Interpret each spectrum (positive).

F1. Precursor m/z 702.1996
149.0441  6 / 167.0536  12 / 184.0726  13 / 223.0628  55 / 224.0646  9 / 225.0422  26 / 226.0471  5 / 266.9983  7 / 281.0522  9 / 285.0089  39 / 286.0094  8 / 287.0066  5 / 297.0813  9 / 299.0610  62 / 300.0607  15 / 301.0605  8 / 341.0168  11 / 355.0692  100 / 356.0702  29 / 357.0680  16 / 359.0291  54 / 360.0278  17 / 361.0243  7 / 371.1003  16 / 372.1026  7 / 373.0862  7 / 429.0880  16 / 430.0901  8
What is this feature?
Reads as siloxane background ion. RT = 12.6 min

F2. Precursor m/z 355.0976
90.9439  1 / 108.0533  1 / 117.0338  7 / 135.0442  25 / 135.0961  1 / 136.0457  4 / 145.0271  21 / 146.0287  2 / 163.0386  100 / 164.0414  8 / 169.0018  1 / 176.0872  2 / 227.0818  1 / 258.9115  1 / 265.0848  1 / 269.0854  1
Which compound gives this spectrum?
Likely Chlorogenic Acid, O=C(C=Cc1ccc(O)c(O)c1)OC1CC(O)(C(=O)O)CC(O)C1O (C16H18O9, [M+H]+). RT = 0.6 min.
Peak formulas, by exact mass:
- m/z 163.0386 C9H7O3+ caffeoyl acylium
- m/z 145.0271 C9H5O2+
- m/z 135.0442 C8H7O2+
- m/z 117.0338 C8H5O+
Structure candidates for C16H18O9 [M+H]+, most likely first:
- Chlorogenic Acid, O=C(C=Cc1ccc(O)c(O)c1)OC1CC(O)(C(=O)O)CC(O)C1O, p=87%
- Cryptochlorogenic acid, O=C(C=Cc1ccc(O)c(O)c1)OC1C(O)CC(O)(C(=O)O)CC1O, p=4%
- not listed, p=9%

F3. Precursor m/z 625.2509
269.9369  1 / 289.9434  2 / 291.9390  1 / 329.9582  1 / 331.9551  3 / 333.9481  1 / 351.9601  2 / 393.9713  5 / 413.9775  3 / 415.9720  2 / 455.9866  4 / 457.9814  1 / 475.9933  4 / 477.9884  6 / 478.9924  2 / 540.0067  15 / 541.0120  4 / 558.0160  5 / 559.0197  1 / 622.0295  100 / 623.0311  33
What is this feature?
Best ion formula, uncertain: C36H37N2O8+. This scan alone may not settle the call. Some main peaks are unassigned, so the spectrum may be mixed. RT = 5.0 min

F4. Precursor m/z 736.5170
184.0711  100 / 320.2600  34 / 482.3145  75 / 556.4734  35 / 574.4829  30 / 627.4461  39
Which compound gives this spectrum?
Tentatively the lipid PC 30:1;O2 (C38H74NO10P, [M+H]+). This scan alone may not settle the call. RT = 12.3 min.
Peak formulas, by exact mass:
- m/z 574.4829 C36H64NO4+
- m/z 556.4734 C36H62NO3+
- m/z 320.2600 C20H34NO2+
- m/z 184.0711 C5H15NO4P+

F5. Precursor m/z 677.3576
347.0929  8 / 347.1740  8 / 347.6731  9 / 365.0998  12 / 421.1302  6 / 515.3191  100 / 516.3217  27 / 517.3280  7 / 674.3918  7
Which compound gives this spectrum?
Best ion formula, uncertain: C40H50N2NaO6+. Another ion of the same compound would help confirm this. RT = 5.2 min.
Peak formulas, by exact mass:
- m/z 347.0929 C21H15O5+

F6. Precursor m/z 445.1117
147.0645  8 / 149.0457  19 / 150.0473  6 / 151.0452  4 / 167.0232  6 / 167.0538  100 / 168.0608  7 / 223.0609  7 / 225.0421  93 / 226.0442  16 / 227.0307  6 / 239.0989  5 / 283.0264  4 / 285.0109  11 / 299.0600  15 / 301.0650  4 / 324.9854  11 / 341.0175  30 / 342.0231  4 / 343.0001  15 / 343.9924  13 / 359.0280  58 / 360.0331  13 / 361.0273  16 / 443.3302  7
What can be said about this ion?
Reads as siloxane background ion. RT = 12.6 min

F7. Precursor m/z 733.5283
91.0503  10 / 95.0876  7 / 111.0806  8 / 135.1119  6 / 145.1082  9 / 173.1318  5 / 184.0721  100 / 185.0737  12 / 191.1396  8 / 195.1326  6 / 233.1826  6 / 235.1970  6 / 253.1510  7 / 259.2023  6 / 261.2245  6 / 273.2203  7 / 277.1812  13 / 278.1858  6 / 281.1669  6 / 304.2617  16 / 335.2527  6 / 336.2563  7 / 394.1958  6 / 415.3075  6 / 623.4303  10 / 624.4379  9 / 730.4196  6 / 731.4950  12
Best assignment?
Tentatively the lipid SM 37:7;O2 (C42H73N2O6P, [M+H]+). RT = 12.1 min.
Peak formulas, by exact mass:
- m/z 624.4379 C35H63NO6P+
- m/z 304.2617 C20H34NO+
- m/z 259.2023 C13H27N2O3+
- m/z 191.1396 C8H19N2O3+
- m/z 184.0721 C5H15NO4P+
- m/z 173.1318 C13H17+
- m/z 135.1119 C5H15N2O2+
- m/z 111.0806 C7H11O+
- m/z 91.0503 C2H7N2O2+

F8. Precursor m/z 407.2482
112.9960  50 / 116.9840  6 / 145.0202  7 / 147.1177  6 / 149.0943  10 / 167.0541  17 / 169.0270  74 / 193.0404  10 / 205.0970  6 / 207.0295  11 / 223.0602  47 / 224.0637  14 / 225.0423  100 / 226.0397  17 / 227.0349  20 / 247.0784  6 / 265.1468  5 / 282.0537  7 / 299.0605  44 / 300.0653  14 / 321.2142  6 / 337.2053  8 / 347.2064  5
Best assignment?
Reads as siloxane background ion. RT = 6.7 min

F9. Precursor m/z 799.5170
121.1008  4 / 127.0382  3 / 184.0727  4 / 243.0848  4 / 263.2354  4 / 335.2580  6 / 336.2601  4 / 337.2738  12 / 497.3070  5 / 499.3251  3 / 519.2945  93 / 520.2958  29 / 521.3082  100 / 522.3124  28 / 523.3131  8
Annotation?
Best ion formula, uncertain: C45H77NaO8P+. Another ion of the same compound would help confirm this. RT = 13.4 min

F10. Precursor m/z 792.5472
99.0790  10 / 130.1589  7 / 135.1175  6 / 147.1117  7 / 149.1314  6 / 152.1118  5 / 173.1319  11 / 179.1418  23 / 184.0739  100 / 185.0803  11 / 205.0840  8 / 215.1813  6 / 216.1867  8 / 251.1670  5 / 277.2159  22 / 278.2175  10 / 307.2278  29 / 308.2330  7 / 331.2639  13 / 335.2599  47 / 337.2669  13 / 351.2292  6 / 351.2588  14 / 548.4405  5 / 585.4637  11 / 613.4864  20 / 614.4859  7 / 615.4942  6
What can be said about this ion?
Best ion formula, uncertain: C45H79NO8P+. RT = 12.0 min.
Peak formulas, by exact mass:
- m/z 585.4637 C34H66O5P+
- m/z 335.2599 C21H35O3+
- m/z 331.2639 C22H35O2+
- m/z 307.2278 C19H31O3+
- m/z 277.2159 C18H29O2+
- m/z 215.1813 C16H23+
- m/z 205.0840 C12H13O3+
- m/z 185.0803 C9H13O4+
- m/z 179.1418 C12H19O+
- m/z 173.1319 C13H17+
- m/z 149.1314 C11H17+
- m/z 135.1175 C10H15+
- m/z 130.1589 C8H20N+
- m/z 99.0790 C6H11O+

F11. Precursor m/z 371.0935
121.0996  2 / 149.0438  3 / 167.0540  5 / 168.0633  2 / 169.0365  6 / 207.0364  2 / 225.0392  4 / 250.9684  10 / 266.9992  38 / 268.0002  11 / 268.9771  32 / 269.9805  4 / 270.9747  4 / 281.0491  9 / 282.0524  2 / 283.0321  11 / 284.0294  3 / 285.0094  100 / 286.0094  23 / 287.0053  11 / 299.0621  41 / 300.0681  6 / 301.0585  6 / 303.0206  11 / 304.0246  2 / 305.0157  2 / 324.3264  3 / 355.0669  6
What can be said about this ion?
Reads as siloxane background ion. RT = 10.1 min

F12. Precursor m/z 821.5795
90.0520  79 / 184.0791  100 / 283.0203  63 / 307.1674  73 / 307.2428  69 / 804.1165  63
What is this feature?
Best ion formula, uncertain: C46H82N2O8P+. RT = 11.9 min

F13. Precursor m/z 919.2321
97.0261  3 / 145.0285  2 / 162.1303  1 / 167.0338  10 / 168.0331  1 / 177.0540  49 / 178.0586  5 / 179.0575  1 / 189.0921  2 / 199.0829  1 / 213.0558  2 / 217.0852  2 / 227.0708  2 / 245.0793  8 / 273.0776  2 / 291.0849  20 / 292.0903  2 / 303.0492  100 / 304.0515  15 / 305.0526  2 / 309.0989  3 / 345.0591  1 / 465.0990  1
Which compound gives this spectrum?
Best ion formula, uncertain: C45H43O21+. RT = 1.9 min.
Peak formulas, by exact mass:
- m/z 303.0492 C15H11O7+
- m/z 291.0849 C15H15O6+
- m/z 245.0793 C14H13O4+
- m/z 177.0540 C10H9O3+
- m/z 167.0338 C8H7O4+

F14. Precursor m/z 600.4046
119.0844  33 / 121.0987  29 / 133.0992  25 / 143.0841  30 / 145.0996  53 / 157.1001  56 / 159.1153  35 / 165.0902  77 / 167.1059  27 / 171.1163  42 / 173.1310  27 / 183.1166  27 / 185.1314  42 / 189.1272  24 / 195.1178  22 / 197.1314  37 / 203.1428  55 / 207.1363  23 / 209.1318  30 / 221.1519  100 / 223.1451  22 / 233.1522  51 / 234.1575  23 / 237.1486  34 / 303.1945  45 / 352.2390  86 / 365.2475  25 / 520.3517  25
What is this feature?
Tentatively the lipid LPC 24:4 (C32H58NO7P, [M+H]+). This scan alone may not settle the call. RT = 8.8 min.
Peak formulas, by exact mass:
- m/z 520.3517 C30H51NO4P+ (loss of C2H8O3)
- m/z 303.1945 C19H27O3+
- m/z 237.1486 C14H21O3+
- m/z 233.1522 C15H21O2+
- m/z 223.1451 C10H24O3P+
- m/z 221.1519 C14H21O2+
- m/z 207.1363 C13H19O2+
- m/z 203.1428 C14H19O+
- m/z 195.1178 C15H15+
- m/z 189.1272 C13H17O+
- m/z 185.1314 C14H17+
- m/z 183.1166 C14H15+
- m/z 173.1310 C13H17+
- m/z 171.1163 C13H15+
- m/z 167.1059 C10H15O2+
- m/z 165.0902 C10H13O2+
- m/z 159.1153 C12H15+
- m/z 157.1001 C12H13+
- m/z 145.0996 C11H13+
- m/z 143.0841 C11H11+
- m/z 133.0992 C10H13+
- m/z 119.0844 C9H11+

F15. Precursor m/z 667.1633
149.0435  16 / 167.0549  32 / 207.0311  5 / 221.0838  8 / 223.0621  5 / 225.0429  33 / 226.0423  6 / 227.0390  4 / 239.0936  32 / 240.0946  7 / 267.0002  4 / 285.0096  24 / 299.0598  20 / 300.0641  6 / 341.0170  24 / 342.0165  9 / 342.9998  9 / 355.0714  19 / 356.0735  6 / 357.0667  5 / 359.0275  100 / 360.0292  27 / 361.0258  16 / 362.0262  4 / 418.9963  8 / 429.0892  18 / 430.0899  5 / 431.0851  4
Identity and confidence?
Reads as siloxane background ion. RT = 12.6 min

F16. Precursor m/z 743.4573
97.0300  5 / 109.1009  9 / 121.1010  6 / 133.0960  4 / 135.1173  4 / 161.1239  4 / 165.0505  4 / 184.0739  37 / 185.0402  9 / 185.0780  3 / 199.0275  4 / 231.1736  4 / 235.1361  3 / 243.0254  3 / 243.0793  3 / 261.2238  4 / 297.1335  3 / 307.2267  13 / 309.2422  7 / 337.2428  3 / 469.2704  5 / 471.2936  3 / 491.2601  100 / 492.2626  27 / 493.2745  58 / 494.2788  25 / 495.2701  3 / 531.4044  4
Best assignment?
Best ion formula, uncertain: C38H68N2O10P+. This scan alone may not settle the call. RT = 11.8 min

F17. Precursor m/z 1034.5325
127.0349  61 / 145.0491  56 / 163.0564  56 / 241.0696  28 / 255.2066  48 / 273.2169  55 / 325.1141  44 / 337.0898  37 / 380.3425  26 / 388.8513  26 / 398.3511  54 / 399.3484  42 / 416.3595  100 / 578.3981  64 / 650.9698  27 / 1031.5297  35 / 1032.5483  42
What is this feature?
Best ion formula, uncertain: C50H82NO21+. What was isolated is the M+2 isotope of that ion. RT = 2.1 min

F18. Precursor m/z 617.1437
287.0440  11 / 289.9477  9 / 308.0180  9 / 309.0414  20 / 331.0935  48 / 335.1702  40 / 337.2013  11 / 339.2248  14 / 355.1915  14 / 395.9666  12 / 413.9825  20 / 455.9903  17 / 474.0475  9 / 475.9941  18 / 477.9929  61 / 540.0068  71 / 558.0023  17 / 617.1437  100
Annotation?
The ion is C27H30NaO15+. This scan alone may not settle the call. RT = 1.4 min

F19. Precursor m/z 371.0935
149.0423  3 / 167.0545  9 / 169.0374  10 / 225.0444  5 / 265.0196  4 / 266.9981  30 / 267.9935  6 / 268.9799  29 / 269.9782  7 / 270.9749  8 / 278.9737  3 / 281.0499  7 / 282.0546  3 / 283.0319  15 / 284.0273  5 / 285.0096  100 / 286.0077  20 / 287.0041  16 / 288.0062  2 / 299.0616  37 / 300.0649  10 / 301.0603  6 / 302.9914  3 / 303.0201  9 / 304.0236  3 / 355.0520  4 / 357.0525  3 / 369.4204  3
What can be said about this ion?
Reads as siloxane background ion. RT = 11.4 min

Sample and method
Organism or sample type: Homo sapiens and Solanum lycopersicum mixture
Acquired on: maXis
Extract: 70/30 methanol/water, SPE Oasis HLB
Serum percent: 25
Material: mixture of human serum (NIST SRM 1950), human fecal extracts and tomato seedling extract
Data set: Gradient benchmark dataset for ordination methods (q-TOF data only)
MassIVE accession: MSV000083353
